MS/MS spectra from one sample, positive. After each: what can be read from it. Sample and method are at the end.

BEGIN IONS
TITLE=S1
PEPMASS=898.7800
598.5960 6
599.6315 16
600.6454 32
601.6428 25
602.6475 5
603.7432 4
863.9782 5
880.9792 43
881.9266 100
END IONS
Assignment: Tentative composition C57H102NO6+. What was isolated is the M+2 isotope of that ion. RT = 26.9 min

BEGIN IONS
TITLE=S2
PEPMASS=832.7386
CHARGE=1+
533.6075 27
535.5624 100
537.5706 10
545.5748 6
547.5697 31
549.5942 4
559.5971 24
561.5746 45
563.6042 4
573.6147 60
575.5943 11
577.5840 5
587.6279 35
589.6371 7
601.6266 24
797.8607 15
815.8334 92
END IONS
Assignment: Tentative composition C52H98NO6+. RT = 27.0 min

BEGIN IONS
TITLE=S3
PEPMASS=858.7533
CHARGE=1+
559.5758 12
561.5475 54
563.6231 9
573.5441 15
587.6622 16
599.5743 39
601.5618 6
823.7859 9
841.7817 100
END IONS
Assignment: Ion formula C54H100NO6+; adduct and structure open. This scan alone may not settle the call. RT = 27.0 min

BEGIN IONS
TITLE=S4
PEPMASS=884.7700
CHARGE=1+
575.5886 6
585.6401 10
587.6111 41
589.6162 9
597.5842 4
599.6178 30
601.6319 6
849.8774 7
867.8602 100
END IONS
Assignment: Tentative composition C56H102NO6+. Some main peaks are unassigned, so the spectrum may be mixed. RT = 27.1 min

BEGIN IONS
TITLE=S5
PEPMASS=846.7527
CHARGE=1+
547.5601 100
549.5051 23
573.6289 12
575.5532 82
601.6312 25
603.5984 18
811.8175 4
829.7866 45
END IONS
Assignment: Ion formula C53H100NO6+; adduct and structure open. This scan alone may not settle the call. RT = 27.2 min

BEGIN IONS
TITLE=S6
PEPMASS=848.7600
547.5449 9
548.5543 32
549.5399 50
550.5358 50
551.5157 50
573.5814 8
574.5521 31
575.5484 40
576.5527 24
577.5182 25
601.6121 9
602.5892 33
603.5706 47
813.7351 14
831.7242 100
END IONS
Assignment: Tentative composition C53H100NO6+. What was isolated is the M+2 isotope of that ion. RT = 27.2 min

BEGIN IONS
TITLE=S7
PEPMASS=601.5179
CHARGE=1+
91.0540 6 C7H7+
93.0698 19 C7H9+
95.0853 68 C7H11+
97.1010 22 C7H13+
105.0698 5 C8H9+
107.0855 18 C8H11+
109.1012 48 C8H13+
111.1168 10 C8H15+
119.0856 7 C9H11+
121.1012 37 C9H13+
123.1169 28 C9H15+
133.1013 12 C10H13+
135.1170 35 C10H15+
137.1327 13 C10H17+
147.1171 9 C11H15+
149.1326 20 C11H17+
151.1482 9 C11H19+
153.1276 5 C10H17O+
161.1327 10 C12H17+
163.1483 13 C12H19+
165.1639 5 C12H21+
175.1484 9 C13H19+
245.2268 8 C18H29+
247.2425 10 C18H31+
263.2373 25 C18H31O+
265.2530 19 C18H33O+
545.4932 6 C36H65O3+ (C3H4O lost)
601.5187 100 precursor
END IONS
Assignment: Tentative composition C39H69O4+. RT = 27.3 min

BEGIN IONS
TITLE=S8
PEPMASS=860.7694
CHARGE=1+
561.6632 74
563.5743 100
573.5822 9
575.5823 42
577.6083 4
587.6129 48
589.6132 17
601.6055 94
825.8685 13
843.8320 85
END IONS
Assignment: Tentative composition C54H102NO6+. RT = 27.5 min

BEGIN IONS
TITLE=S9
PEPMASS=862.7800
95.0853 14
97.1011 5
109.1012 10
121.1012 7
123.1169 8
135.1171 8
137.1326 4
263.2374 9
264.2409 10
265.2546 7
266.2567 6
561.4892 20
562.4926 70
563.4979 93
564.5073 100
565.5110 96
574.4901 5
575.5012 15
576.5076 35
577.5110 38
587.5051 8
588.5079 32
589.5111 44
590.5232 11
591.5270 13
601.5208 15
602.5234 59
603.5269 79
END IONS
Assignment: Tentative composition C54H102NO6+. What was isolated is the M+2 isotope of that ion. RT = 27.5 min

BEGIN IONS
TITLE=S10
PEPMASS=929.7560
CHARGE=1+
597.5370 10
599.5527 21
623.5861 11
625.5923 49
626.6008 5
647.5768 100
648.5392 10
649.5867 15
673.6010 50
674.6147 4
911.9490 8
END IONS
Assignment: Ion C59H102NaO6+, likely [M+Na]+ of C59H102O6; structure open. Likely class: Glycerolipids. This scan alone may not settle the call. RT = 27.6 min

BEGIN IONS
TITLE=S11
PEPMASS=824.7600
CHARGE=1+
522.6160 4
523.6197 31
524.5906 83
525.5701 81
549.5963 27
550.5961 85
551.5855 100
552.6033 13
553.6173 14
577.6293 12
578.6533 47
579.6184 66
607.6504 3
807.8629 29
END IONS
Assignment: Tentative composition C51H100NO6+. What was isolated is the M+2 isotope of that ion. RT = 27.7 min

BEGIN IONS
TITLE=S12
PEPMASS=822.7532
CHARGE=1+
521.5443 4
523.5098 91 C34H67O3+
549.5499 100
551.5300 14
577.5836 58
805.7909 15
END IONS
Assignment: Tentative composition C51H100NO6+. This scan alone may not settle the call. RT = 27.7 min

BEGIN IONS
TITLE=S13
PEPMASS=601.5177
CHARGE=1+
91.0540 5 C7H7+
93.0697 17 C7H9+
95.0853 62 C7H11+
97.1010 20 C7H13+
107.0855 16 C8H11+
109.1012 45 C8H13+
111.1168 9 C8H15+
119.0855 7 C9H11+
121.1012 35 C9H13+
123.1169 25 C9H15+
133.1013 10 C10H13+
135.1170 33 C10H15+
137.1326 13 C10H17+
147.1171 9 C11H15+
149.1326 19 C11H17+
151.1482 8 C11H19+
161.1326 9 C12H17+
163.1483 11 C12H19+
165.1639 5 C12H21+
175.1483 8 C13H19+
177.1640 5 C13H21+
245.2268 8 C18H29+
247.2422 11 C18H31+
263.2372 24 C18H31O+
265.2527 18 C18H33O+
527.4832 5 C36H63O2+ (C3H6O2 lost)
545.4939 10 C36H65O3+ (C3H4O lost)
601.5196 100 precursor
END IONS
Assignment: Ion C39H69O4+, likely [M+H-H2O]+ of C39H70O5; structure open. RT = 27.8 min

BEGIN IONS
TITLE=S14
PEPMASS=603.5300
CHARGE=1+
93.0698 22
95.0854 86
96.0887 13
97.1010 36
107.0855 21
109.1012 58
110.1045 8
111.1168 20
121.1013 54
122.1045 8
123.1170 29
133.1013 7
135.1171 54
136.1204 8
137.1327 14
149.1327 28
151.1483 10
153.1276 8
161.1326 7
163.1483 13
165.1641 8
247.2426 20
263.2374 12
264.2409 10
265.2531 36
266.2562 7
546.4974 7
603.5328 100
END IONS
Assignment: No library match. Tentative formulas, best first: C34H71N2O6+ 0.71. Under C34H71N2O6+: assigned ions: 265.2531 C18H33O+, 263.2374 C18H31O+, 247.2426 C18H31+, 165.1641 C12H21+, 163.1483 C12H19+, 161.1326 C12H17+, 153.1276 C10H17O+, 151.1483 C11H19+, 149.1327 C11H17+, 137.1327 C10H17+, 135.1171 C10H15+, 133.1013 C10H13+, 123.1170 C9H15+, 121.1013 C9H13+, 111.1168 C8H15+, 109.1012 C8H13+, 107.0855 C8H11+, 97.1010 C7H13+, 95.0854 C7H11+, 93.0698 C7H9+. RT = 27.8 min

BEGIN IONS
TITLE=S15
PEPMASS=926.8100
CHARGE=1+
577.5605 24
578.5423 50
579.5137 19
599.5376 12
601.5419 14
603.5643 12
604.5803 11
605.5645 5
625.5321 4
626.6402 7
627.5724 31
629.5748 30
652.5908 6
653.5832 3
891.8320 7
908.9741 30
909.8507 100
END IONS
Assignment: Ion formula C59H106NO6+; adduct and structure open. What was isolated is the M+2 isotope of that ion. RT = 27.8 min

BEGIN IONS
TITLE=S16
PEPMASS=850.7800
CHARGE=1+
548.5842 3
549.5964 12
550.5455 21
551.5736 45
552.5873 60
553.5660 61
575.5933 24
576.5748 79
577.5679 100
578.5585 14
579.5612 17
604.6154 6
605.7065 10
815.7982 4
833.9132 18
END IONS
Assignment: Tentative composition C53H102NO6+. What was isolated is the M+2 isotope of that ion. RT = 27.8 min

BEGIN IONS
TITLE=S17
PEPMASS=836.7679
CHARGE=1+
537.4894 100 C34H65O4+
549.4995 15
563.5340 77
565.5226 7
577.5428 39
591.5350 10 C38H71O4+
819.7627 13
END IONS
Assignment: Ion formula C52H102NO6+; adduct and structure open. This scan alone may not settle the call. RT = 27.8 min

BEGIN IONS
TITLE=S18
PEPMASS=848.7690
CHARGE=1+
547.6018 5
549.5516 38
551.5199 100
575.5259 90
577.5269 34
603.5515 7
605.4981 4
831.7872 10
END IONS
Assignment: Ion formula C53H102NO6+; adduct and structure open. This scan alone may not settle the call. RT = 27.9 min

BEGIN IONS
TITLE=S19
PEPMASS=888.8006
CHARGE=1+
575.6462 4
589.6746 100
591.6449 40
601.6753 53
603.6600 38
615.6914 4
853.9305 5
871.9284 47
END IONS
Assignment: Tentative composition C56H106NO6+. RT = 27.9 min

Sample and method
Sample origin: Homo sapiens
MS platform: LTQ Velos ETD
Material: blood plasma
Method: LC-MS/MS lipidomics, positive mode
Study: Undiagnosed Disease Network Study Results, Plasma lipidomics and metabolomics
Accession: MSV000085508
